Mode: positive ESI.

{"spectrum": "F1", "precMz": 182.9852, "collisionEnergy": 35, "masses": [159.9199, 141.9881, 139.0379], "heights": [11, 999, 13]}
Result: Likely inorganic or metal-containing ion. A better scan would help confirm this. RT 521 s.

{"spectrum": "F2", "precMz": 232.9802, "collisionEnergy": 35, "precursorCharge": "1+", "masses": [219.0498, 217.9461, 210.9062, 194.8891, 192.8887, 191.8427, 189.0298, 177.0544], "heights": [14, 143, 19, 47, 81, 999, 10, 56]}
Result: Likely inorganic or metal-containing ion. RT 522 s.

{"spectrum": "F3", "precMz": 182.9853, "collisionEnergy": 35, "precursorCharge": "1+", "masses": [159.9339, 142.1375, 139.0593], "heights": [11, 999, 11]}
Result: Likely inorganic or metal-containing ion. A better scan would help confirm this. RT 523 s.

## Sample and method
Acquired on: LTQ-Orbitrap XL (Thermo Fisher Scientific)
Run details: blank or medium control
Title: Physcomitrella patens metabolite analysis using stable isotopes
